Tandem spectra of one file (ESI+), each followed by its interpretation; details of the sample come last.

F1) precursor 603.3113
[244.131,100.0], [147.075,23.7] (C5H11N2O3+), [197.128,23.2] (C10H17N2O2+), [407.187,20.5], [360.192,17.4], [169.132,11.9], [245.133,10.3], [233.125,9.5] (C8H17N4O4+), [603.312,7.9] (precursor), [261.122,7.1], [504.243,6.5] (C24H34N5O7+ loss of C5H9NO), [136.079,6.2], [70.065,6.1] (C4H8N+), [342.178,4.4], [198.137,4.4], [227.100,4.1] (C5H15N4O6+), [457.234,4.1], [489.241,4.0] (C23H33N6O6+), [461.247,3.9], [329.666,3.9], [505.248,3.7], [430.193,3.4], [110.067,3.0], [195.105,3.0], [313.144,3.0]
ID: Tentative composition C29H43N6O8+. A better scan would help confirm this. Estimated probability 0.68. Elutes at 2.1 min.
Ranked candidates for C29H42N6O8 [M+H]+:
  CC(C)C(N)C(=O)N1CCCC1C(=O)NC(Cc1ccc(O)cc1)C(=O)N1CCCC1C(=O)NC(CCC(N)=O)C(=O)O (24%)
  CC(C)C(NC(=O)C1CCCN1)C(=O)NC(Cc1ccc(O)cc1)C(=O)NC(CCC(N)=O)C(=O)N1CCCC1C(=O)O (in silico) (3%)
  none of these (73%)

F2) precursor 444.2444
[244.131,100.0], [230.111,41.7], [227.104,35.3], [147.076,25.8] (C5H11N2O3+), [173.129,23.3] (C8H17N2O2+), [169.129,21.1], [245.120,19.7], [197.134,18.3] (C15H17+), [86.096,16.9] (C5H12N+), [251.139,15.0] (C13H19N2O3+), [213.088,14.4] (C9H13N2O4+), [130.045,13.3], [129.102,11.9] (C6H13N2O+), [123.090,10.0] (C7H11N2+), [214.088,10.0] (C13H12NO2+), [342.189,10.0], [125.064,9.4], [338.653,9.2], [228.110,8.9], [261.118,8.9] (C9H17N4O5+), [306.122,8.9], [343.665,8.9], [181.102,8.6] (C14H13+), [211.154,8.6] (C10H19N4O+), [351.150,8.6], [120.061,8.3], [140.073,8.1], [196.085,8.1]
ID: C19H34N5O7+; most likely C19H33N5O7 as [M+H]+. No structure assigned. A better scan would help confirm this. Estimated probability 0.81. Elutes at 1.9 min.

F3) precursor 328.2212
[229.157,100.0], [70.064,37.0] (C4H8N+), [215.140,33.7] (C10H19N2O3+), [183.148,29.7] (C10H19N2O+), [213.125,21.9], [322.177,21.3], [172.039,14.6] (C10H6NO2+), [230.150,13.8] (C10H20N3O3+ loss of C6H10O), [211.144,11.2] (C11H19N2O2+), [208.108,10.0], [216.144,9.8], [133.101,8.1] (C10H13+), [185.069,7.9], [72.079,7.5] (C4H10N+), [120.047,7.5], [283.934,7.3], [184.151,6.9], [217.123,6.7] (C14H17O2+), [248.178,6.7] (C14H22N3O+ loss of C2H8O3), [263.097,6.7], [306.223,6.7], [173.120,6.5], [169.115,6.3], [197.095,6.3], [212.127,6.3] (C11H18NO3+), [190.027,6.1], [214.109,5.7] (C10H16NO4+), [321.199,5.5]
ID: Tentative composition C16H30N3O4+. Estimated probability 0.62. Elutes at 2.2 min.
Ranked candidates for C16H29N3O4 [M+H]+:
  CCC(C)C(NC(=O)C1CCCN1C(=O)C(N)C(C)C)C(=O)O (17%)
  Diprotin B, CC(C)CC(NC(=O)C1CCCN1C(=O)C(N)C(C)C)C(=O)O (15%)
  Ile-Pro-Val, CCC(C)C(N)C(=O)N1CCCC1C(=O)NC(C(=O)O)C(C)C (11%)
  none of these (57%)

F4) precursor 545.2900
[215.139,100.0] (C10H19N2O3+), [230.114,90.4] (C9H16N3O4+), [316.187,18.9] (C14H26N3O5+), [231.115,15.2], [331.170,14.7], [216.139,13.6] (C14H18NO+), [296.124,13.2] (C13H18N3O5+), [314.130,12.7] (C8H20N5O8+), [298.176,9.8], [202.117,8.4], [344.173,8.4] (C16H26NO7+), [195.074,8.2], [167.079,7.9], [120.082,6.7] (C8H10N+), [227.103,6.5], [259.118,6.2], [283.099,6.2], [527.314,6.0], [151.060,5.9], [206.127,5.9], [256.124,5.9] (C6H18N5O6+), [319.686,5.7], [337.091,5.7], [232.106,5.6], [238.140,5.4] (C8H20N3O5+), [244.126,5.4], [252.105,5.4] (C9H18NO7+), [203.073,5.3]
ID: C23H41N6O9+; most likely C23H40N6O9 as [M+H]+. No structure assigned. A better scan would help confirm this. Estimated probability 0.75. Elutes at 1.9 min.
Ranked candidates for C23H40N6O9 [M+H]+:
  CC(C)C(NC(=O)C1CCCN1C(=O)C(NC(=O)C(CCC(N)=O)NC(=O)C(N)C(C)O)C(C)O)C(=O)O (in silico) (14%)
  none of these (86%)

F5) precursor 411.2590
[213.124,100.0] (C10H17N2O3+), [171.149,17.3] (C9H19N2O+), [244.126,10.4] (C10H18N3O4+), [70.066,9.0] (C4H8N+), [214.127,8.7], [311.105,5.7], [116.069,5.4] (C5H10NO2+), [221.105,4.9] (C10H13N4O2+), [227.112,4.8] (C9H15N4O3+), [120.089,4.6], [207.079,4.1] (C15H11O+), [215.132,4.1], [134.058,4.0], [255.165,4.0] (C8H23N4O5+), [150.098,3.9], [69.080,3.8], [217.114,3.8], [110.067,3.5], [257.124,3.5], [266.155,3.5], [123.047,3.4], [155.087,3.4], [246.044,3.4], [284.084,3.4], [363.244,3.4], [99.094,3.3], [226.099,3.3], [122.066,3.0]
ID: [M+H]+ of C20H34N4O5; a weak lead is CC(C)C(N)C(=O)NC(C(=O)N1CCCC1C(=O)N1CCCC1C(=O)O)C(C)C or something close to it. Estimated probability 0.68. Elutes at 2.0 min.
Ranked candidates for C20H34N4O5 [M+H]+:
  CC(C)C(N)C(=O)NC(C(=O)N1CCCC1C(=O)N1CCCC1C(=O)O)C(C)C (68%)
  none of these (32%)

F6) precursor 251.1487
[195.111,100.0] (C10H15N2O2+ loss of C2H4N2), [234.947,13.6], [125.071,12.2] (C6H9N2O+), [237.128,12.2], [196.112,8.8], [98.060,7.9] (C5H8NO+), [82.050,7.7], [110.082,7.2], [175.097,7.2] (C9H11N4+ loss of C3H8O2), [216.954,5.9], [167.122,5.7], [179.143,5.7], [194.131,5.2], [251.149,5.2] (precursor), [122.095,5.0] (C8H12N+), [166.057,5.0], [217.960,4.8], [137.049,4.5], [178.143,4.5], [204.939,4.5], [209.139,4.3] (C10H17N4O+ loss of C2H2O)
ID: Tentative composition C12H19N4O2+. A better scan would help confirm this. Estimated probability 0.82. Elutes at 0.7 min.
Ranked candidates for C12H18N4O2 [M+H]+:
  Cyclo(histidyl-leucyl), CC(C)CC1NC(=O)C(Cc2cnc[nH]2)NC1=O (27%)
  none of these (73%)

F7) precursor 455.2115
[215.138,100.0] (C10H19N2O3+), [216.145,21.8], [213.088,11.2] (C9H13N2O4+), [195.075,9.9] (C9H11N2O3+), [167.079,9.2], [211.137,9.2], [169.135,8.9] (C9H17N2O+), [244.132,8.2] (C15H18NO2+), [218.798,8.0], [294.152,7.5] (C12H24NO7+), [241.081,7.3], [246.154,7.0], [279.132,5.7], [359.137,5.7] (C17H19N4O5+ loss of C3H12O3), [292.132,5.6], [450.726,5.4], [217.122,5.2] (C14H17O2+), [226.166,5.2], [245.115,5.2], [300.130,5.2], [314.069,5.2], [102.059,5.1], [199.114,5.1] (C14H15O+), [208.108,4.9] (C10H14N3O2+), [84.042,4.7], [125.071,4.7] (C6H9N2O+), [147.076,4.7] (C5H11N2O3+), [185.052,4.7]
ID: C20H31N4O8+; most likely C20H30N4O8 as [M+H]+. No structure assigned. A better scan would help confirm this. Estimated probability 0.80. Elutes at 2.0 min.
Ranked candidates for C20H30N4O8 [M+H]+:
  CC(C)C(NC(=O)C1CCCN1C(=O)C(CCC(=O)O)NC(=O)C1CCC(=O)N1)C(=O)O (in silico) (13%)
  none of these (87%)

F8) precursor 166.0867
[103.054,100.0] (C8H7+ loss of CH5NO2), [120.083,55.0] (C8H10N+ loss of CH2O2), [91.054,32.4] (C7H7+ loss of C2H5NO2), [95.048,15.5] (C6H7O+ loss of C3H5NO), [105.044,12.1], [77.037,8.3] (C6H5+ loss of C3H7NO2), [151.091,8.1], [93.078,7.4], [106.052,6.9], [104.050,5.7] (C7H6N+ loss of C2H6O2), [80.053,5.5], [49.051,5.0], [119.078,4.5]
ID: [M+H]+ of C9H11NO2; a weak lead is Phenylalanine, NC(Cc1ccccc1)C(=O)O or something close to it. Estimated probability 0.51. Elutes at 0.6 min.
Ranked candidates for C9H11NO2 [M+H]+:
  Phenylalanine, NC(Cc1ccccc1)C(=O)O (34%)
  none of these (66%)

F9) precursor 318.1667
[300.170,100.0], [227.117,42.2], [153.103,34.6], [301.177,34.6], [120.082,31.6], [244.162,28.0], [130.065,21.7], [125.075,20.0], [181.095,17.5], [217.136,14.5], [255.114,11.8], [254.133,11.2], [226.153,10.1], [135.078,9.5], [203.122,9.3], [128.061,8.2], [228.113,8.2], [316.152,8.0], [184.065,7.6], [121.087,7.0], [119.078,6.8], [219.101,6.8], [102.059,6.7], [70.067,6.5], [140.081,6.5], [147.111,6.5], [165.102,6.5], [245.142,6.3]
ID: Tentative composition C13H24N3O6+. The call may need more than this one scan. Elutes at 2.1 min.

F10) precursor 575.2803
[428.210,100.0], [217.132,78.7], [245.129,35.9] (C14H17N2O2+), [331.153,21.5], [218.139,19.0], [226.118,18.5] (C10H16N3O3+), [120.081,18.3] (C8H10N+), [348.098,17.1], [429.221,17.1], [215.134,13.9], [342.185,12.7], [295.170,10.0], [248.094,9.5], [129.116,9.3], [354.682,9.0], [209.102,8.8], [341.247,8.6], [377.176,8.6], [379.134,8.3] (C15H19N6O6+), [126.056,7.9] (C6H8NO2+), [234.106,7.9] (C8H16N3O5+), [373.167,7.9] (C21H25O6+), [70.064,7.6] (C4H8N+), [141.108,7.6], [453.205,7.6], [351.137,7.2], [115.078,6.9], [270.143,6.9]
ID: Likely NC(=O)CCC(NC(=O)C1CCCN1C(=O)C1CCCN1C(=O)C(N)Cc1ccccc1)C(=O)NC(CO)C(=O)O or a close isomer (C27H38N6O8, [M+H]+). Likely class: Polypeptides. A better scan would help confirm this. Estimated probability 0.70. Elutes at 2.0 min.
Ranked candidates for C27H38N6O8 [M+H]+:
  NC(=O)CCC(NC(=O)C1CCCN1C(=O)C1CCCN1C(=O)C(N)Cc1ccccc1)C(=O)NC(CO)C(=O)O (70%)
  none of these (30%)

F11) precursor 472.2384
[208.108,100.0] (C10H14N3O2+), [209.092,89.2] (C10H13N2O3+), [181.097,87.8] (C9H13N2O2+), [229.119,64.5] (C10H17N2O4+), [355.165,46.4], [183.113,45.0] (C9H15N2O2+), [454.228,39.7] (C20H32N5O7+ loss of H2O), [180.112,34.4] (C9H14N3O+), [338.130,31.9] (C10H20N5O8+), [102.054,20.6] (C4H8NO2+), [227.103,17.2] (C10H15N2O4+), [309.152,16.4], [455.234,15.6], [215.127,14.7], [136.081,14.2], [244.130,13.6], [310.139,13.6], [344.173,13.3], [118.086,13.1] (C5H12NO2+), [253.255,11.9] (C17H33O+), [337.150,11.9] (C15H21N4O5+), [115.092,11.7], [192.080,11.1] (C14H10N+), [245.065,11.1], [201.124,10.8] (C9H17N2O3+), [186.843,10.3], [320.153,10.3] (C11H22N5O6+), [202.129,10.0] (C7H16N5O2+)
ID: C20H34N5O8+; most likely C20H33N5O8 as [M+H]+. No structure assigned. A better scan would help confirm this. Estimated probability 0.72. Elutes at 1.9 min.

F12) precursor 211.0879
[168.069,100.0], [211.087,95.0] (precursor), [196.064,40.6], [183.090,36.6] (C12H11N2+ loss of CO), [169.072,11.7], [197.068,6.4], [182.082,6.2], [184.097,5.8], [181.072,5.0]
ID: Likely Pyocyanin, C[n+]1c2ccccc2nc2c([O-])cccc21 (C13H10N2O, [M+H]+). Likely class: Diazanaphthalenes. Estimated probability 0.90. Elutes at 1.9 min.
Ranked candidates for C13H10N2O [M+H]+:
  Pyocyanin, C[n+]1c2ccccc2nc2c([O-])cccc21 (90%)
  none of these (10%)

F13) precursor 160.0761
[160.075,100.0] (precursor), [117.059,14.5], [118.072,8.2], [94.065,7.9] (C6H8N+ loss of C4H2O), [95.047,7.5] (C6H7O+ loss of C4H3N), [146.058,6.3], [132.081,6.1] (C9H10N+ loss of CO), [116.045,5.0], [120.040,4.7]
ID: C10H10NO+; most likely C10H9NO as [M+H]+. No structure assigned. Estimated probability 0.87. Elutes at 2.1 min.
Ranked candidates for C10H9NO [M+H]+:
  1-methyl-2-quinolinone, Cn1c(=O)ccc2ccccc21 (44%)
  Echinopsine, Cn1ccc(=O)c2ccccc21 (8%)
  2-ethenoxyisoindole, C=COn1cc2ccccc2c1 (5%)
  none of these (43%)

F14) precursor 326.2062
[229.156,100.0] (C11H21N2O3+ loss of C5H7NO), [213.122,77.1] (C10H17N2O3+), [183.151,57.4] (C10H19N2O+), [215.144,41.7] (C15H19O+), [190.032,35.1], [116.072,30.2] (C5H10NO2+), [181.096,28.7] (C9H13N2O2+), [172.042,22.9], [146.025,21.2], [70.071,18.6], [208.110,18.0], [180.111,17.4], [321.190,17.4], [322.193,15.1], [169.133,14.5] (C9H17N2O+), [230.152,14.2], [84.047,13.0], [86.094,11.9], [275.184,11.6], [83.046,10.4], [101.026,10.4], [106.039,10.1] (C5H4N3+), [195.121,9.9], [299.115,9.9], [221.143,9.6], [184.117,9.3], [148.036,9.0] (C3H6N3O4+), [166.115,9.0]
ID: Tentative composition C16H28N3O4+. A better scan would help confirm this. Estimated probability 0.73. Elutes at 2.2 min.
Ranked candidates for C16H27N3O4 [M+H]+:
  Ile-Pro-Pro, CCC(C)C(N)C(=O)N1CCCC1C(=O)N1CCCC1C(=O)O (19%)
  Leu-Pro-Pro, CC(C)CC(N)C(=O)N1CCCC1C(=O)N1CCCC1C(=O)O (16%)
  Pro-Ile-Pro, CCC(C)C(NC(=O)C1CCCN1)C(=O)N1CCCC1C(=O)O (5%)
  Pro-Leu-Pro, CC(C)CC(NC(=O)C1CCCN1)C(=O)N1CCCC1C(=O)O (4%)
  none of these (56%)

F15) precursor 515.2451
[302.134,100.0], [186.121,37.5], [155.082,30.1] (C7H11N2O2+), [141.105,17.3], [205.083,17.1], [284.127,15.8] (C12H18N3O5+), [169.093,13.4], [70.064,11.7] (C4H8N+), [303.145,11.0], [127.101,10.0], [214.122,9.5] (C14H16NO+), [293.166,8.7] (C19H21N2O+), [100.036,8.4], [294.152,8.0], [127.046,7.6], [128.090,7.1], [297.100,7.1] (C14H17O7+), [459.236,7.1], [142.105,6.9], [236.118,6.9] (C15H14N3+), [148.059,6.7], [259.100,6.7], [256.128,6.5], [360.188,6.5], [130.052,6.3], [170.097,6.3], [207.107,6.3] (C6H15N4O4+), [173.095,5.8] (C12H13O+)
ID: C21H35N6O9+; most likely C21H34N6O9 as [M+H]+. No structure assigned. A better scan would help confirm this. Estimated probability 0.88. Elutes at 1.8 min.
Ranked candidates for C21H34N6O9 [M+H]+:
  CC(C)C(NC(=O)C(N)CC(N)=O)C(=O)N1CCCC1C(=O)NCC(=O)NC(CCC(=O)O)C(=O)O (in silico) (17%)
  none of these (83%)

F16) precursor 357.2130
[244.132,100.0], [147.076,46.2] (C5H11N2O3+), [130.053,32.1], [183.149,20.3] (C10H19N2O+), [181.094,10.4] (C4H13N4O4+), [226.118,10.4] (C10H16N3O3+), [245.135,10.4], [70.064,8.7] (C4H8N+), [208.099,8.7], [227.109,8.7], [86.096,8.5] (C5H12N+), [249.093,8.3], [148.082,8.0], [229.147,7.8], [84.042,7.3], [141.101,7.3] (C7H13N2O+), [256.011,7.1], [195.078,6.8] (C9H11N2O3+), [240.091,6.8], [315.041,6.8], [166.123,6.6] (C10H16NO+), [115.085,6.4] (C5H11N2O+), [211.117,6.4], [247.105,6.1], [294.152,5.7], [339.208,5.7], [146.050,5.4], [340.117,5.4]
ID: [M+H]+ of C16H28N4O5; a weak lead is Ile-Pro-Gln, CCC(C)C(N)C(=O)N1CCCC1C(=O)NC(CCC(N)=O)C(=O)O or something close to it. Estimated probability 0.52. Elutes at 1.8 min.
Ranked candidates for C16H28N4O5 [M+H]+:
  Ile-Pro-Gln, CCC(C)C(N)C(=O)N1CCCC1C(=O)NC(CCC(N)=O)C(=O)O (38%)
  Leu-Pro-Gln, CC(C)CC(N)C(=O)N1CCCC1C(=O)NC(CCC(N)=O)C(=O)O (20%)
  none of these (42%)

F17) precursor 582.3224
[215.138,100.0] (C10H19N2O3+), [129.103,44.1] (C6H13N2O+), [351.164,36.7], [582.323,32.6] (precursor), [368.195,22.6] (C16H26N5O5+), [240.129,21.0] (C6H18N5O5+), [343.232,16.8], [167.083,14.4] (C8H11N2O2+), [466.242,13.2], [195.106,11.1], [216.145,10.3] (C8H18N5O2+), [465.231,9.9] (C22H33N4O7+), [325.223,8.9], [564.312,8.6] (C26H42N7O7+ loss of H2O), [225.120,6.8] (C6H17N4O5+), [333.170,6.5], [223.091,6.1], [352.021,6.1], [467.896,6.1], [239.154,6.0] (C16H19N2+), [267.142,5.5], [309.174,5.5], [359.088,5.3], [536.301,5.3], [96.085,5.2], [199.104,5.2] (C4H15N4O5+), [245.085,5.2], [369.189,5.2]
ID: C26H44N7O8+; most likely C26H43N7O8 as [M+H]+. No structure assigned. Likely class: Polypeptides. A better scan would help confirm this. Estimated probability 0.87. Elutes at 1.8 min.
Ranked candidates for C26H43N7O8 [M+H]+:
  CC(C)C(NC(=O)C1CCCN1C(=O)C(CCCCN)NC(=O)C(CCC(N)=O)NC(=O)C1CCC(=O)N1)C(=O)O (in silico) (14%)
  none of these (86%)

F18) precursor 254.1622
[195.114,100.0] (C10H15N2O2+ loss of CH5N3), [167.118,36.6] (C9H15N2O+ loss of C2H5N3O), [196.118,12.0], [98.059,9.0] (C5H8NO+), [70.064,8.6] (C4H8N+), [125.074,8.0], [194.122,5.5], [209.144,5.0], [122.092,3.6]
ID: [M+H]+ of C11H19N5O2; a weak lead is Verpacamide A, NC(N)=NCCCC1NC(=O)C2CCCN2C1=O or something close to it. Likely class: Carboxylic acids and derivatives. Estimated probability 0.66. Elutes at 0.6 min.
Ranked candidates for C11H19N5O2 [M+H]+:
  Verpacamide A, NC(N)=NCCCC1NC(=O)C2CCCN2C1=O (66%)
  none of these (34%)

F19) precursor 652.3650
[314.171,100.0], [217.117,32.8], [339.201,23.0], [634.354,11.1] (C30H48N7O8+ loss of H2O), [322.180,10.1], [208.106,10.0], [315.180,9.8], [321.189,8.8], [181.095,7.7], [209.090,7.7], [276.173,7.7], [211.140,7.3] (C6H19N4O4+), [207.099,7.2], [323.177,6.8], [635.362,6.5], [436.253,5.5], [295.181,4.6] (C19H23N2O+), [226.126,4.3], [277.180,4.2], [419.239,4.1], [183.149,3.9], [328.683,3.9], [218.127,3.7], [284.138,3.3], [393.706,3.2], [573.822,3.2], [362.139,3.2], [427.254,3.0]
ID: C30H50N7O9+; most likely C30H49N7O9 as [M+H]+. No structure assigned. Likely class: Polypeptides. Estimated probability 0.87. Elutes at 2.2 min.
Ranked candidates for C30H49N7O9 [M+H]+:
  CC(C)CC(NC(=O)C1CCCN1C(=O)C(N)CCC(N)=O)C(=O)N1CCCC1C(=O)N1CCCC1C(=O)NC(C(=O)O)C(C)O (in silico) (13%)
  none of these (87%)

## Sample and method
Species: Pseudomonas aeruginosa
Acquired on: microTOF LC
Extract: ethyl acetate/methanol
Strain: PA14
Genotype: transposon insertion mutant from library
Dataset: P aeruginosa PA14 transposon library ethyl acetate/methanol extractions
